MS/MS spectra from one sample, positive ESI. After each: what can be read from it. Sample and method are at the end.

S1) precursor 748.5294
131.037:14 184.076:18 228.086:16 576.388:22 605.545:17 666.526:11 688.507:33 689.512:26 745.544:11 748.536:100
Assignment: Precursor loses C2H4O2 to 688.507. RT = 654 s

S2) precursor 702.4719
147.167:13 184.074:100[C5H15NO4P+] 192.113:12 233.176:12[C12H25O4+] 265.312:13 276.155:40 283.262:13[C18H35O2+] 398.326:14[C23H44NO4+] 515.304:14 702.470:32[C37H69NO9P+ precursor]
Assignment: A weak lead: PS 31:1, C37H70NO10P, [M+H-H2O]+. Estimated probability 0.57. RT = 661 s

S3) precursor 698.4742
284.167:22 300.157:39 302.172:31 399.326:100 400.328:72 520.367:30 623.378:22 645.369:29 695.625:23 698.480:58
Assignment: No annotation. RT = 735 s

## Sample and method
Species named by the depositors: Homo sapiens
Instrument: maXis
Study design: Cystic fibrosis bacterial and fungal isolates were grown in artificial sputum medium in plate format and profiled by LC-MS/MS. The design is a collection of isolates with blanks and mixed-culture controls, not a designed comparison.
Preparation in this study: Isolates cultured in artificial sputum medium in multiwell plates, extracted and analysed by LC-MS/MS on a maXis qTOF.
This injection: material: culture; medium: artificial sputum medium
Project: CF Strains ASM Media
Keywords: Cystic Fibrosis, isolates, pathogen
Accession: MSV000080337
